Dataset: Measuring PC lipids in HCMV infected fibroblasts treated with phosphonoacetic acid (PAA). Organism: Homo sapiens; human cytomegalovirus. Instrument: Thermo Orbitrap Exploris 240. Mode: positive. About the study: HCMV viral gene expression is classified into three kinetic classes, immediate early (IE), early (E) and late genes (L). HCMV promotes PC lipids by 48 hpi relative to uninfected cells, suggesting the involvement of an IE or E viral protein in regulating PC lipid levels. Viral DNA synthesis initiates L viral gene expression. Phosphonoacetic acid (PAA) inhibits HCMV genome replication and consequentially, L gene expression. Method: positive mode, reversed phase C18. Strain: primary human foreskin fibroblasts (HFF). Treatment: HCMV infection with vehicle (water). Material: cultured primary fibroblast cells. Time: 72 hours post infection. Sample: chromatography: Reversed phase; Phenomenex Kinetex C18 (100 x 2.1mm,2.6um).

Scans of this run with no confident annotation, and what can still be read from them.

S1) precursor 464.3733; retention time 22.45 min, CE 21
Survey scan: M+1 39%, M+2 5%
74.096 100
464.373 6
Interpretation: Best ion formula, uncertain: C28H50NO4+. This scan alone may not settle the call.
Peaks:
  74.096 C4H12N+
  464.373 C28H50NO4+ (precursor)

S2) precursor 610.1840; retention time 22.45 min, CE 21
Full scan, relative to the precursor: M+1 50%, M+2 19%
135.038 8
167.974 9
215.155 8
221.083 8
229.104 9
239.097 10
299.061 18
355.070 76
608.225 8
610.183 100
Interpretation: Likely siloxane background ion. This scan alone may not settle the call.

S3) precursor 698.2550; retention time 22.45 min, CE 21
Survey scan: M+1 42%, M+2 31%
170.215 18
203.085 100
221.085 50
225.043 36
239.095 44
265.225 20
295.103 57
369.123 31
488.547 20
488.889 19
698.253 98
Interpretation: Likely siloxane background ion. This scan alone may not settle the call.

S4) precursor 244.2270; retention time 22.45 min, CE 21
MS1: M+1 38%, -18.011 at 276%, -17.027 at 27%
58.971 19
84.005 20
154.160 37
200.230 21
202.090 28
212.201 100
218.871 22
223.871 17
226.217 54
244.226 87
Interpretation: Precursor loses H2O to 226.217, CH4O to 212.201.

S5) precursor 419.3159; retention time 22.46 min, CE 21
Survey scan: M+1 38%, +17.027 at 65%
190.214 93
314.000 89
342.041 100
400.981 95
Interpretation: Best ion formula, uncertain: C26H43O4+. This scan alone may not settle the call. Some main peaks are unassigned, so the spectrum may be mixed.

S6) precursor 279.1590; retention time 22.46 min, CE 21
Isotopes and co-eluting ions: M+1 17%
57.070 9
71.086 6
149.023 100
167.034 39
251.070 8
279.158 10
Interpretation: Tentatively MEHP, CCCCC(CC)COC(=O)c1ccccc1C(=O)O (C16H22O4, [M+H]+). Likely class: Benzene and substituted derivatives.
Chance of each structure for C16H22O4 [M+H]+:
  MEHP, CCCCC(CC)COC(=O)c1ccccc1C(=O)O: 66%
  Octyl hydrogen phthalate, CCCCCCCCOC(=O)c1ccccc1C(=O)O: 4%
  other: 30%
Peaks:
  57.070 C4H9+
  71.086 C5H11+
  149.023 C8H5O3+
  167.034 C8H7O4+
  279.158 C16H23O4+ (precursor)

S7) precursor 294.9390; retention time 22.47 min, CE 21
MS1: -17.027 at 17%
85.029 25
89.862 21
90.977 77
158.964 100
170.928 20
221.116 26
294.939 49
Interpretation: Likely inorganic or metal-containing ion.

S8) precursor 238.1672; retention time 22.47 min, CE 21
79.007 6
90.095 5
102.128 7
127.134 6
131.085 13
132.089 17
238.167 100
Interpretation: Composition C18H21+; not identified further. The selected precursor is its M+1 isotope peak.

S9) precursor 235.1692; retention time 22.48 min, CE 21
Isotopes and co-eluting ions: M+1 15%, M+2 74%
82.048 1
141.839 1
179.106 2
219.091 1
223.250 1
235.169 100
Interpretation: Best ion formula, uncertain: C15H23O2+.

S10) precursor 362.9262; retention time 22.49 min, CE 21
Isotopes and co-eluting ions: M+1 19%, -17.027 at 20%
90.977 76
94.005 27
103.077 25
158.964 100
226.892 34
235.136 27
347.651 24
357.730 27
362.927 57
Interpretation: Likely inorganic or metal-containing ion.

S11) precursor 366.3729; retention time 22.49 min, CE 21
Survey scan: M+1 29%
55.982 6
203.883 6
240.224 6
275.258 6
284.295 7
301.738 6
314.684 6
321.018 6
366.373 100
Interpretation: Best ion formula, uncertain: C24H48NO+. This scan alone may not settle the call.

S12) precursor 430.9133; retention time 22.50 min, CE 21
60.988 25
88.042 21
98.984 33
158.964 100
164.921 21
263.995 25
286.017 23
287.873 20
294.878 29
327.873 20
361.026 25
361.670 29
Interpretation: Likely inorganic or metal-containing ion. The spectrum may be mixed.

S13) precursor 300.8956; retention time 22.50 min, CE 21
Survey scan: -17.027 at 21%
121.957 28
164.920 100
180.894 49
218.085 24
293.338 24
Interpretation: Likely inorganic or metal-containing ion.

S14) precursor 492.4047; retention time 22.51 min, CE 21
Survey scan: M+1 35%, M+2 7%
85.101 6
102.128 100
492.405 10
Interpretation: Best ion formula, uncertain: C30H54NO4+.
Peaks:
  85.101 C6H13+
  102.128 C6H16N+
  492.405 C30H54NO4+ (precursor)

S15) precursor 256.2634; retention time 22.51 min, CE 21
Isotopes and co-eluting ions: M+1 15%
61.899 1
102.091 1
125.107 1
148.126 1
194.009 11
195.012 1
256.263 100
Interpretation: Best ion formula, uncertain: C16H34NO+. Possibly formed in the source.

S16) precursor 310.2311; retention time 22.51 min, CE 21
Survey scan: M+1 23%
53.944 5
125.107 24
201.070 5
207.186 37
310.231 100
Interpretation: Tentatively N,N'-dicyclohexylthiomorpholine-4-carboximidamide, C1CCC(N=C(NC2CCCCC2)N2CCSCC2)CC1 (C17H31N3S, [M+H]+). This scan alone may not settle the call.
Chance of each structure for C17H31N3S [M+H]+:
  N,N'-dicyclohexylthiomorpholine-4-carboximidamide, C1CCC(N=C(NC2CCCCC2)N2CCSCC2)CC1: 52%
  other: 48%
Peaks:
  125.107 C7H13N2+
  207.186 C13H23N2+
  310.231 C17H32N3S+ (precursor)

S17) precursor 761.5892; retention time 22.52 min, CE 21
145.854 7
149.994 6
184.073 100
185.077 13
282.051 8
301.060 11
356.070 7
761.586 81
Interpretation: [M+H]+ of PC 34:1, C42H82NO8P. The selected precursor is its M+1 isotope peak. The spectrum may be mixed.

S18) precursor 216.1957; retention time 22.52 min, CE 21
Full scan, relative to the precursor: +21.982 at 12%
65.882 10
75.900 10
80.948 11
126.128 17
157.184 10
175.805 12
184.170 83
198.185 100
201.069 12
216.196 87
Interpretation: C12H26NO2+; most likely C12H25NO2 as [M+H]+. No structure assigned.
Peaks:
  126.128 C8H16N+ (C4H10O2 lost)
  184.170 C11H22NO+ (CH4O lost)
  198.185 C12H24NO+ (H2O lost)
  216.196 C12H26NO2+ (precursor)

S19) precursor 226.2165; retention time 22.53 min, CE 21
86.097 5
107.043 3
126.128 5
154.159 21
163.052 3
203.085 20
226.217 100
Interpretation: Composition C14H28NO+; not identified further. This scan alone may not settle the call.
Peaks:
  86.097 C5H12N+
  126.128 C8H16N+
  154.159 C10H20N+ (C4H8O lost)
  226.217 C14H28NO+ (precursor)

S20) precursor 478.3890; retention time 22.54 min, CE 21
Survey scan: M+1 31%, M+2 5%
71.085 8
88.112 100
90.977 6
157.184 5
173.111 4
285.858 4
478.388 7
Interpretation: Best ion formula, uncertain: C29H52NO4+.
Peaks:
  71.085 C5H11+
  88.112 C5H14N+
  478.388 C29H52NO4+ (precursor)

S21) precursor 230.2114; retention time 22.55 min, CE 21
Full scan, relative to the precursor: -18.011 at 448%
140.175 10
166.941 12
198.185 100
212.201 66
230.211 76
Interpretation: C13H28NO2+; most likely C13H27NO2 as [M+H]+. No structure assigned.
Peaks:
  198.185 C12H24NO+ (CH4O lost)
  212.201 C13H26NO+ (H2O lost)
  230.211 C13H28NO2+ (precursor)

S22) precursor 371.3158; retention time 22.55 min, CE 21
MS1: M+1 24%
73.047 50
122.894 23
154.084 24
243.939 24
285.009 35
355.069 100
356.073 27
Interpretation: Likely siloxane background ion.

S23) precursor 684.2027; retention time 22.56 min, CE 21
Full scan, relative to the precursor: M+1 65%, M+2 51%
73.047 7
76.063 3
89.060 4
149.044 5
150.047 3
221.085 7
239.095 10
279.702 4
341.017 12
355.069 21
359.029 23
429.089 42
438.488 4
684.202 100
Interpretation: Likely siloxane background ion.

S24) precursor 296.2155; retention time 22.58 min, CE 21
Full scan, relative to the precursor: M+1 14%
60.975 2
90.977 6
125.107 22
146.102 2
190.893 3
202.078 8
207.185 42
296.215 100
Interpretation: Formula candidates: C16H30N3S+, score 0.42.

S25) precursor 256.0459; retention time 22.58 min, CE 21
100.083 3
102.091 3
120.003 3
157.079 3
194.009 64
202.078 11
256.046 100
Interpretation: Composition C11H14NO2S2+; not identified further. This scan alone may not settle the call. The spectrum may be mixed.
Peaks:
  194.009 C9H8NS2+ (C2H6O2 lost)
  256.046 C11H14NO2S2+ (precursor)
